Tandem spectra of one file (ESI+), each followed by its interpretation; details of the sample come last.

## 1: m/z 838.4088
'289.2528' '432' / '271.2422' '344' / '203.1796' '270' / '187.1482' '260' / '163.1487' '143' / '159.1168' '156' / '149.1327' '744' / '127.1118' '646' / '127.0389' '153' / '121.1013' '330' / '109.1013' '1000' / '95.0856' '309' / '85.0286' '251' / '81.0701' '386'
Fragments with one fitting formula: 163.1487 C12H19+, 159.1168 C12H15+, 149.1327 C11H17+, 121.1013 C9H13+, 109.1013 C8H13+, 95.0856 C7H11+, 85.0286 C4H5O2+, 81.0701 C6H9+. Observed at 3.8 min.

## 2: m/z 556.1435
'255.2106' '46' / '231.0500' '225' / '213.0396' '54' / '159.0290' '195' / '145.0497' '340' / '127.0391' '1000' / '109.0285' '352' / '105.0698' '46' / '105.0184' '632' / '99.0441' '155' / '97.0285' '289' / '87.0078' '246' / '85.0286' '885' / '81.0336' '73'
Fragments with one fitting formula: 105.0184 C3H5O4+, 87.0078 C3H3O3+, 85.0286 C4H5O2+. Tentative formulas, best first: C20H31NO15P+, score 0.26. Observed at 3.7 min.

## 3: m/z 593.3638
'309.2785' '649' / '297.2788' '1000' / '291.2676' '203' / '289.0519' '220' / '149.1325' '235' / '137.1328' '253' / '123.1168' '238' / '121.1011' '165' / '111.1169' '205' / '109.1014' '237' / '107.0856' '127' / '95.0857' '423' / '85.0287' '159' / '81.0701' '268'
Fragments with one fitting formula: 149.1325 C11H17+, 137.1328 C10H17+, 123.1168 C9H15+, 121.1011 C9H13+, 111.1169 C8H15+, 109.1014 C8H13+, 107.0856 C8H11+, 95.0857 C7H11+, 85.0287 C4H5O2+, 81.0701 C6H9+. Tentative formulas, best first: C40H49O4+, score 0.35. Observed at 3.7 min.

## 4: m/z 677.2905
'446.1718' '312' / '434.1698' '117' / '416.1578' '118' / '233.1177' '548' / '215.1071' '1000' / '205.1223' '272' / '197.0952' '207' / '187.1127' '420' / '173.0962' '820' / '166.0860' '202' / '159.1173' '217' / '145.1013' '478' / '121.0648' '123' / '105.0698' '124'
Fragments with one fitting formula: 159.1173 C12H15+, 145.1013 C11H13+, 105.0698 C8H9+. Observed at 3.6 min.

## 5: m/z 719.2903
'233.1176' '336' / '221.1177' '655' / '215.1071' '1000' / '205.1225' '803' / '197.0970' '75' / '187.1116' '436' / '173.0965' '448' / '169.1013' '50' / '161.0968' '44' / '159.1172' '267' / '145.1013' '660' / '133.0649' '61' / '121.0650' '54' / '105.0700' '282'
Fragments with one fitting formula: 159.1172 C12H15+, 145.1013 C11H13+, 105.0700 C8H9+. Tentative formulas, best first: C36H47O15+, score 0.46. Observed at 3.9 min.

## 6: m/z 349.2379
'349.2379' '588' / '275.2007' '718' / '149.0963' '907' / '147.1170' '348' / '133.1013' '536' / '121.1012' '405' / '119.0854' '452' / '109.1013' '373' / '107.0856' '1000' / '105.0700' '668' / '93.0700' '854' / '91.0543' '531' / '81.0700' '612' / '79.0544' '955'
A weak lead: MG 18:4;O, C21H34O5, [M+H-H2O]+. (p = 0.58). Observed at 4.9 min.
Annotated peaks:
- 79.0544: C6H7+
- 81.0700: C6H9+
- 91.0543: C7H7+
- 93.0700: C7H9+
- 105.0700: C8H9+
- 107.0856: C8H11+
- 109.1013: C8H13+
- 119.0854: C9H11+
- 121.1012: C9H13+
- 133.1013: C10H13+
- 147.1170: C11H15+
- 149.0963: C10H13O+
- 275.2007: C18H27O2+
- 349.2379: C21H33O4+ (precursor)

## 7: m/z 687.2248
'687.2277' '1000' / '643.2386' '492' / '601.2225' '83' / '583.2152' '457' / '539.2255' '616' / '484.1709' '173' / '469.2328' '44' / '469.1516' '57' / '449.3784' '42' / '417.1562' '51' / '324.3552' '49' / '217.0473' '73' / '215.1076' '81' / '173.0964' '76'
Neutral losses: C3H2O3 to 601.2225. Tentative formulas, best first: C32H40NaO15+, score 0.37; C29H39N2O17+, score 0.18. Observed at 3.6 min.

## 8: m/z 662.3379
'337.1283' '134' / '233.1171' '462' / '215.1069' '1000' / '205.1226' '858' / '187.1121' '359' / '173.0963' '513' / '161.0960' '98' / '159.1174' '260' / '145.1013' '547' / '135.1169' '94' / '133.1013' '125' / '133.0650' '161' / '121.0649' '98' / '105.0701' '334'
Tentative formulas, best first: C31H52NO14+, score 0.55. The first would be C31H48O14 as [M+NH4]+. If C31H52NO14+: peaks explained: 337.1283 C17H21O7+, 233.1171 C14H17O3+, 215.1069 C14H15O2+, 205.1226 C13H17O2+, 187.1121 C13H15O+, 173.0963 C12H13O+, 161.0960 C11H13O+, 159.1174 C12H15+, 145.1013 C11H13+, 135.1169 C10H15+, 133.1013 C10H13+, 133.0650 C9H9O+, 121.0649 C8H9O+, 105.0701 C8H9+. Observed at 3.9 min.

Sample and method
Source: Cucumis melo
Instrument: Q Exactive
Treatment: Bacillus FZB42
Material: leaf 4
Project: bacterized plants
MassIVE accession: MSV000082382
